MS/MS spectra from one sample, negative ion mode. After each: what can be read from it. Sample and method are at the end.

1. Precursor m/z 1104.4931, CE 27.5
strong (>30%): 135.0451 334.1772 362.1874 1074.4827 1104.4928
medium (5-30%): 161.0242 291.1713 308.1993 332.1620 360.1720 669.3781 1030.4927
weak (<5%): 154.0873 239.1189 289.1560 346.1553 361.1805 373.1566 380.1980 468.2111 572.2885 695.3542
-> Losses from the precursor: CH2O to 1074.4827. By mass alone: 154.0873 C8H12NO2-.

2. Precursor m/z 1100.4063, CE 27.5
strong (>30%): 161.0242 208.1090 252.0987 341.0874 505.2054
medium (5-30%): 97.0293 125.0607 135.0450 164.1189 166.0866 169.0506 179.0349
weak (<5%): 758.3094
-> By mass alone: 125.0607 C7H9O2-, 97.0293 C5H5O2-.

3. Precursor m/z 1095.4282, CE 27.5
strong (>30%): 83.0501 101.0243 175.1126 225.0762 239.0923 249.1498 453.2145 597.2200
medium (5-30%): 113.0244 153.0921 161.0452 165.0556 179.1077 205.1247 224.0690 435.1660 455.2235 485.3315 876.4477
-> By mass alone: 113.0244 C5H5O3-, 101.0243 C4H5O3-, 83.0501 C5H7O-.

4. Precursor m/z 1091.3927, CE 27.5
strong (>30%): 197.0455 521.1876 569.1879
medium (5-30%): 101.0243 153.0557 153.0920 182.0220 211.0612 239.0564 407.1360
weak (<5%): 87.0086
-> By mass alone: 153.0557 C8H9O3-, 101.0243 C4H5O3-.

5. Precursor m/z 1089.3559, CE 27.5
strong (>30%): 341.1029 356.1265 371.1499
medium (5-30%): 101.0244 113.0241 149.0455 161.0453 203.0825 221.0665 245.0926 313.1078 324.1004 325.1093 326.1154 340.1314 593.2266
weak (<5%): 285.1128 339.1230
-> By mass alone: 113.0241 C5H5O3-, 101.0244 C4H5O3-.

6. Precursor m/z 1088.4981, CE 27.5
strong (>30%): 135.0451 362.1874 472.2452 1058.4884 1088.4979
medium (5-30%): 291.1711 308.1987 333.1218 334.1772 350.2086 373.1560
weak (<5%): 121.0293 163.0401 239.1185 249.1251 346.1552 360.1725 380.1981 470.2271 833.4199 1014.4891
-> Losses from the precursor: CH2O to 1058.4884. By mass alone: 121.0293 C7H5O2-.

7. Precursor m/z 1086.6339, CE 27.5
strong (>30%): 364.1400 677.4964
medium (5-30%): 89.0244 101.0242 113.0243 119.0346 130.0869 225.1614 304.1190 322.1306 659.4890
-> By mass alone: 113.0243 C5H5O3-, 101.0242 C4H5O3-, 89.0244 C3H5O3-.

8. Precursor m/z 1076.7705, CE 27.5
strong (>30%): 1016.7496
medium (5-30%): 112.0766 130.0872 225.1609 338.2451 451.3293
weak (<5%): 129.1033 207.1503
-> Losses from the precursor: C2H4O2 to 1016.7496. By mass alone: 130.0872 C6H12NO2-, 112.0766 C6H10NO-.

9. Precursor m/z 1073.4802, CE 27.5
strong (>30%): 1029.4905 [C50H77O22- (CO2 lost)]
medium (5-30%): 89.0242 [C3H5O3-] 101.0244 [C4H5O3-] 371.2585 [C24H35O3-] 481.3326 [C31H45O4-] 499.3421 [C31H47O5-] 543.3335
-> Ion formula probably C51H77O24-. (p = 0.81).

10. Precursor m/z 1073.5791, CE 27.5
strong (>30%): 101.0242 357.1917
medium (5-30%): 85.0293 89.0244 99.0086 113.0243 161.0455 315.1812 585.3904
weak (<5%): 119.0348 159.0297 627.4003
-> By mass alone: 113.0243 C5H5O3-, 101.0242 C4H5O3-, 99.0086 C4H3O3-, 89.0244 C3H5O3-, 85.0293 C4H5O2-.

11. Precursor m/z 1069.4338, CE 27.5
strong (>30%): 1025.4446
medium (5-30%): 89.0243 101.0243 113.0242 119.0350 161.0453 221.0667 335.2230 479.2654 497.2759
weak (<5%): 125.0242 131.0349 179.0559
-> Losses from the precursor: CO2 to 1025.4446. By mass alone: 113.0242 C5H5O3-, 101.0243 C4H5O3-, 89.0243 C3H5O3-.

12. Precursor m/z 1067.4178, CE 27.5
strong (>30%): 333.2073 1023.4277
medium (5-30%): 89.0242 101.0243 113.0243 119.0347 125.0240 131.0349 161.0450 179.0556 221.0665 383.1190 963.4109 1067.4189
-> Losses from the precursor: CO2 to 1023.4277. By mass alone: 113.0243 C5H5O3-, 101.0243 C4H5O3-, 89.0242 C3H5O3-.

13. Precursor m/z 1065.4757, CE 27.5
strong (>30%): 1021.4857 [C48H77O23- (CO2 lost)] 1065.4755 [C49H77O25- (precursor)]
medium (5-30%): 75.0086 [C2H3O3-] 85.0294 [C4H5O2-] 89.0244 [C3H5O3-] 99.0087 [C4H3O3-] 101.0243 [C4H5O3-] 113.0243 [C5H5O3-] 461.3266 [C28H45O5-] 665.3887
weak (<5%): 779.4188
-> Ion formula probably C49H77O25-. (p = 0.64).

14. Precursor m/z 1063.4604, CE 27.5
strong (>30%): 1019.4698 [C48H75O23- (CO2 lost)] 1063.4619 [C49H75O25- (precursor)]
medium (5-30%): 75.0086 [C2H3O3-] 85.0293 [C4H5O2-] 89.0242 [C3H5O3-] 99.0088 [C4H3O3-] 101.0243 [C4H5O3-] 113.0242 [C5H5O3-] 465.1969 621.3646 [C34H53O10-] 663.3738 [C36H55O11-]
-> Ion formula probably C49H75O25-. (p = 0.73).

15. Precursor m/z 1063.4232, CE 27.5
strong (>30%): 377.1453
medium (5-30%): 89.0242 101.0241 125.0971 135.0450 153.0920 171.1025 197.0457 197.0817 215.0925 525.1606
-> By mass alone: 125.0971 C8H13O-, 101.0241 C4H5O3-, 89.0242 C3H5O3-.

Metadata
Source given for the study: Selaginella moellendorffii
Acquired on: Q Exactive
Title: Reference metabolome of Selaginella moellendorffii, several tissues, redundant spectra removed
